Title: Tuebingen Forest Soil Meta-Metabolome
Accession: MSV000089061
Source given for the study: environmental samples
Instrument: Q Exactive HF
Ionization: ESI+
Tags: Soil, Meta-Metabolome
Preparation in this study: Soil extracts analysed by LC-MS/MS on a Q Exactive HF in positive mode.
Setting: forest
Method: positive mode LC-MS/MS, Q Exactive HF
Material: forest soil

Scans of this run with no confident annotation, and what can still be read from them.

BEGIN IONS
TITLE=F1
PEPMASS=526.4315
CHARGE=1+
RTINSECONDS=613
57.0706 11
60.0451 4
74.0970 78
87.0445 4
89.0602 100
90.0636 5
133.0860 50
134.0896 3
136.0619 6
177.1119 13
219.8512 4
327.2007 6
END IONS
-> Tentative composition C27H60NO8+. Confidence 0.62.

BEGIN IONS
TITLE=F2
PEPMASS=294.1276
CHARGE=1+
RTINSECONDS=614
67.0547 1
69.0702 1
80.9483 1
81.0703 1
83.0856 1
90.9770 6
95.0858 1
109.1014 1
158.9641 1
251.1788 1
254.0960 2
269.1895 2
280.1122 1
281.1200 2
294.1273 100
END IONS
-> Low-mass fragments fit 95.0858 C7H11+, 69.0702 C5H9+, 67.0547 C5H7+.

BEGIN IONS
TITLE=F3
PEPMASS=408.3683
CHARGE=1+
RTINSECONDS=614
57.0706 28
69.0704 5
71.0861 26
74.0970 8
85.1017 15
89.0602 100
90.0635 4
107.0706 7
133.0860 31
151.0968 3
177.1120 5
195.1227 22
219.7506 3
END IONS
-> Fragment formulas: 195.1227 C8H19O5+, 85.1017 C6H13+, 71.0861 C5H11+, 57.0706 C4H9+. Tentatively 2-[2-[2-(2-tetradecoxyethoxy)ethoxy]ethoxy]ethanol, CCCCCCCCCCCCCCOCCOCCOCCOCCO or a related isomer (C22H46O5, [M+NH4]+). Confidence 0.61.
Candidates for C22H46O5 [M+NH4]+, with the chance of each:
  2-[2-[2-(2-tetradecoxyethoxy)ethoxy]ethoxy]ethanol, CCCCCCCCCCCCCCOCCOCCOCCOCCO, p=0.61
  something else, p=0.39

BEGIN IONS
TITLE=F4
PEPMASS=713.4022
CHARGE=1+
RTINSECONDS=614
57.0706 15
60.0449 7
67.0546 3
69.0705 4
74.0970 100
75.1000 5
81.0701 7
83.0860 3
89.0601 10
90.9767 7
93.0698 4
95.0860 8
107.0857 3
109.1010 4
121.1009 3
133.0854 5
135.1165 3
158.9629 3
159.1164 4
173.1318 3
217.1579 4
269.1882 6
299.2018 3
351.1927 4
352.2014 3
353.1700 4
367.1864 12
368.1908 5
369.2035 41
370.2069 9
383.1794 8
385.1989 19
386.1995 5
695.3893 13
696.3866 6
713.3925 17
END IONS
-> Low-mass fragments fit 95.0860 C7H11+, 89.0601 C4H9O2+, 74.0970 C4H12N+.

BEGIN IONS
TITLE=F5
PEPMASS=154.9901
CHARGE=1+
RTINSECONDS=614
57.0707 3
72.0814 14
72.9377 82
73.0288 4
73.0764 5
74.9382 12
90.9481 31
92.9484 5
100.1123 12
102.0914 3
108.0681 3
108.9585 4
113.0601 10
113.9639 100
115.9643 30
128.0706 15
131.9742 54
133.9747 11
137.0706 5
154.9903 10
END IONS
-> Likely inorganic or metal-containing ion. Confidence 0.80.

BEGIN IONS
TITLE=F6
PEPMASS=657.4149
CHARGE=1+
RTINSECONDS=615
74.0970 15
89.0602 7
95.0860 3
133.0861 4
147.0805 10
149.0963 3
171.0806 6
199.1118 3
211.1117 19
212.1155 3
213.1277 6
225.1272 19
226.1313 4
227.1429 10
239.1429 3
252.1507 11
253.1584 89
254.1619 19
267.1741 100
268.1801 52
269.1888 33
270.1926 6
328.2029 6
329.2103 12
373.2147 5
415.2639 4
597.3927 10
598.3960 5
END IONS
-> Tentative composition C42H57O6+. This ion alone may not settle the call. Confidence 0.72.

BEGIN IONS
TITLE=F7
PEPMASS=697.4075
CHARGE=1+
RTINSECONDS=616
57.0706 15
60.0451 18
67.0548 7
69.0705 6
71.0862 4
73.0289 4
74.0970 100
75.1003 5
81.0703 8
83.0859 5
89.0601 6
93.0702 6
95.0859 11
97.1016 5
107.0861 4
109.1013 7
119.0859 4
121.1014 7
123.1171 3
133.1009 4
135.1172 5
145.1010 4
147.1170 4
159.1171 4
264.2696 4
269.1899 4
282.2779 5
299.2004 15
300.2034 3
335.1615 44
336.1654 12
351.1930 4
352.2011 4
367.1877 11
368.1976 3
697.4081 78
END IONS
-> Low-mass fragments fit 109.1013 C8H13+, 95.0859 C7H11+, 81.0703 C6H9+.

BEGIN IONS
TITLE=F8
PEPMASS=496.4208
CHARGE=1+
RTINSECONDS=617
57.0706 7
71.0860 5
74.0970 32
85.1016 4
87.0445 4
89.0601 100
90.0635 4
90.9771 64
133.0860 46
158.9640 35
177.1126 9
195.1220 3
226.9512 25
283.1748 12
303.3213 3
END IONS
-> Tentative composition C26H58NO7+. Confidence 0.67.

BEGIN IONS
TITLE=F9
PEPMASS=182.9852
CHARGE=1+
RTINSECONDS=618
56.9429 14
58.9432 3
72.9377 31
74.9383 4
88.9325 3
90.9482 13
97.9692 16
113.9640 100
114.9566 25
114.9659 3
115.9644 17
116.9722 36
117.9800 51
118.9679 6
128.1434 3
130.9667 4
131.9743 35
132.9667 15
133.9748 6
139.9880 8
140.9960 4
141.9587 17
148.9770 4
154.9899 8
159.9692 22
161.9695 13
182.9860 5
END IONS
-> Likely inorganic or metal-containing ion. Confidence 0.80.

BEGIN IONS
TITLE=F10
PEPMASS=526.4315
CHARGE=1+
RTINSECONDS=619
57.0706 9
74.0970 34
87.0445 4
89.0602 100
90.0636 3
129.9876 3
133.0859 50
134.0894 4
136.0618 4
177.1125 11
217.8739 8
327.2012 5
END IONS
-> Tentative composition C27H60NO8+. Confidence 0.62.

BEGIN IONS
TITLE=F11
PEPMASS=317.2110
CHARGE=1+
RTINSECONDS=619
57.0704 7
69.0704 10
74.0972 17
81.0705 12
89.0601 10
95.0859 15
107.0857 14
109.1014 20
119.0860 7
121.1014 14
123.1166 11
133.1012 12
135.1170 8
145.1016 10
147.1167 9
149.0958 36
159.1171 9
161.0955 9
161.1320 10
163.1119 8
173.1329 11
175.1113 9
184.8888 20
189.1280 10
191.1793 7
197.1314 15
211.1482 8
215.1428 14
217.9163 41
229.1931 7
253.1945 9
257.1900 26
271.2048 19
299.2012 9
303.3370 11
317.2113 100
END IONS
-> C20H29O3+; most likely C20H28O3 as [M+H]+. No structure assigned. Confidence 0.87.
Candidates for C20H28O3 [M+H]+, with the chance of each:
  C=CC1(C)C=C2C(=O)CC3C(C)(C(=O)O)CCCC3(C)C2CC1, p=0.07
  C=CC1(C)CC2CCC3C(C)(C(=O)O)CCCC3(C)C2=CC1=O, p=0.05
  something else, p=0.88

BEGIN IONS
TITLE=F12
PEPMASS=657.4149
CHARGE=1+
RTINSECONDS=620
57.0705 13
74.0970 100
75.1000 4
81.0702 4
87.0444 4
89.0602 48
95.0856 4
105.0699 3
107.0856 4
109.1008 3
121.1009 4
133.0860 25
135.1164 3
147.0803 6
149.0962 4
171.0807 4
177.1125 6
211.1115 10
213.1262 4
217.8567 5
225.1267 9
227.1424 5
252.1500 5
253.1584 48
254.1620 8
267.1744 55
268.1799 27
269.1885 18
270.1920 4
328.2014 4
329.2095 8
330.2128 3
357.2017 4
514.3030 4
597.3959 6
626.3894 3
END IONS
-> C42H57O6+; most likely C42H56O6 as [M+H]+. No structure assigned. This scan alone may not settle the call. Confidence 0.90.
Candidates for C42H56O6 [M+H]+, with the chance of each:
  Hispidanin B, C=C1CCC2C(C)(C)CCCC2(C(=O)O)C1CC1C(C)=CCCC12C(=O)Oc1ccc3c(c12)C(OC(C)=O)CC1C(C)(C)CCCC31C, p=0.15
  CC(=O)OC1CC2C(C)(C)CCCC2(C)c2ccc3c(c21)C1(CCC=C(C)C1CC1C2(C)CCC4C(C)(C)CCCC41C(=O)O2)C(=O)O3, p=0.04
  something else, p=0.81

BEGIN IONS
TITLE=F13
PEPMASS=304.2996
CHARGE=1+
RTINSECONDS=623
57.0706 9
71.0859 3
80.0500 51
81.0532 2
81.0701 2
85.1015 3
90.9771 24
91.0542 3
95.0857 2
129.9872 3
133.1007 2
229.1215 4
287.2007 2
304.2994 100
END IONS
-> Main product ions: 80.0500 C5H6N+, 57.0706 C4H9+. Tentatively Cetylpyridinium, CCCCCCCCCCCCCCCC[n+]1ccccc1 or a related isomer (C21H38N, [M]+). Class: Pyridines and derivatives. Confidence 0.54.
Candidates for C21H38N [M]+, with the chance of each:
  Cetylpyridinium, CCCCCCCCCCCCCCCC[n+]1ccccc1, p=0.54
  something else, p=0.46

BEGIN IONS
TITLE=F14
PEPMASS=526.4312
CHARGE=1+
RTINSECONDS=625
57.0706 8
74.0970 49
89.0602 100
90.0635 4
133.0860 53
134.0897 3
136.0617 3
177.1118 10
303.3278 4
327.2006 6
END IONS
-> Tentative composition C27H60NO8+. Class: Organooxygen compounds. Confidence 0.62.

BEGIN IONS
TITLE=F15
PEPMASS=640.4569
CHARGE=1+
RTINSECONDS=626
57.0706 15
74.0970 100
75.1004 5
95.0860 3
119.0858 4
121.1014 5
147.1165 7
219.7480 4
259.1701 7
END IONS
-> Low-mass fragments fit 147.1165 C11H15+.
